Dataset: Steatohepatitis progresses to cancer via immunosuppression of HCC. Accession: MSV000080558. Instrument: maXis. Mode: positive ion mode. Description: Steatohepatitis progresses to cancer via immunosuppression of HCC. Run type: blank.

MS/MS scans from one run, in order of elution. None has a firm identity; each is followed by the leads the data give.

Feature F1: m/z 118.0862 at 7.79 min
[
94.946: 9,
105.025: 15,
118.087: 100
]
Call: Best ion formula, uncertain: C5H12NO2+. This scan alone may not settle the call.

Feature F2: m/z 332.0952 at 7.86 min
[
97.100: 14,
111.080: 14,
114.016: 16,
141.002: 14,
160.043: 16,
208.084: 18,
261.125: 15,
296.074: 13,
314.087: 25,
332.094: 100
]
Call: Best ion formula, uncertain: C11H19NNaO9+. This ion alone may not settle the call.

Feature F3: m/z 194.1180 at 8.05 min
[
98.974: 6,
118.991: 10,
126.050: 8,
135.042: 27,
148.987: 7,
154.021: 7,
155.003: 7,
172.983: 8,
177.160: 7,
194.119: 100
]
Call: Best ion formula, uncertain: C11H16NO2+. This scan alone may not settle the call.

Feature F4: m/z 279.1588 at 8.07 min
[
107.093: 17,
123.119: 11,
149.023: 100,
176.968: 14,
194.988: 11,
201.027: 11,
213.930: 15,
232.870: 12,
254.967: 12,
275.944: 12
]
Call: [M+H]+ of C16H22O4; a weak lead is Dibutyl phthalate, CCCCOC(=O)c1ccccc1C(=O)OCCCC or something close to it.

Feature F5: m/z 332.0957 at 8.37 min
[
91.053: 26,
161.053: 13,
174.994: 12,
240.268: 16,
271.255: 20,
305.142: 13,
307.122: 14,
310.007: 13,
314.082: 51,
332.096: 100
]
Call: Best ion formula, uncertain: C11H19NNaO9+. This ion alone may not settle the call.

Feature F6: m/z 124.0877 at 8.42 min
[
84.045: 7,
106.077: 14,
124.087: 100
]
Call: Best ion formula, uncertain: C6H10N3+. This scan alone may not settle the call.

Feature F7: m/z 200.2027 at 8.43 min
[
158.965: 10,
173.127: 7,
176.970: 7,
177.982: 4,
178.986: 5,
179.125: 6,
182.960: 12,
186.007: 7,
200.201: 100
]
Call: Best ion formula, uncertain: C12H26NO+. This scan alone may not settle the call.

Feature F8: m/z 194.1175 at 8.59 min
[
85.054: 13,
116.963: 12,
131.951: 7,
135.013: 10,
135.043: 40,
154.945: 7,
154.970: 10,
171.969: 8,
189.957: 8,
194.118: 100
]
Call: Best ion formula, uncertain: C11H16NO2+.

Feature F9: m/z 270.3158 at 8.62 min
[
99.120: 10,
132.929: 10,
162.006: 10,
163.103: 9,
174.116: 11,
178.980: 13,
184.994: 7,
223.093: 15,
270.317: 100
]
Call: Best ion formula, uncertain: C18H40N+.

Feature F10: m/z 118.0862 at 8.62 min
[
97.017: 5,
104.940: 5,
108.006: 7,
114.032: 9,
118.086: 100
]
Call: Best ion formula, uncertain: C5H12NO2+.

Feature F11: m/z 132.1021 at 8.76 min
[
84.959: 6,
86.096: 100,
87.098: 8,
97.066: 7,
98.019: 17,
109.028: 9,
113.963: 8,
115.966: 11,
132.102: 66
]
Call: [M+H]+ of C6H13NO2; a weak lead is Leucine, CC(C)CC(N)C(=O)O or something close to it. Estimated probability 0.50.
Peak assignments: 132.102 C6H14NO2+ (precursor); 97.066 C6H9O+ (H2O + NH3 lost); 86.096 C5H12N+ (CH2O2 lost)
Chance of each structure for C6H13NO2 [M+H]+: Leucine, CC(C)CC(N)C(=O)O 0.50; Isoleucine, CCC(C)C(N)C(=O)O 0.07; other 0.43

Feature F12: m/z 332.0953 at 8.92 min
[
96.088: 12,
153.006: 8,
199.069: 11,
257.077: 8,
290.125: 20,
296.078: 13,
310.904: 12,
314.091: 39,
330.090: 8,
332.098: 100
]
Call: Composition C11H19NNaO9+; not identified further. This ion alone may not settle the call.

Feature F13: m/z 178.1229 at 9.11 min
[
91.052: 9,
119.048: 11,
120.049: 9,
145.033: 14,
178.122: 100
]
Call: Composition C11H16NO+; not identified further.

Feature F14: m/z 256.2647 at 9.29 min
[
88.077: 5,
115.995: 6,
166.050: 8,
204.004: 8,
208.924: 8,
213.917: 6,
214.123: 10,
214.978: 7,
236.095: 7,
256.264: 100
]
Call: Composition C16H34NO+; not identified further. This scan alone may not settle the call.

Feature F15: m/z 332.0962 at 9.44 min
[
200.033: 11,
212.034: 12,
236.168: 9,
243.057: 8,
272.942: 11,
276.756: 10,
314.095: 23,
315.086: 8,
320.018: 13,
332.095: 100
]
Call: Best ion formula, uncertain: C11H19NNaO9+. This ion alone may not settle the call.
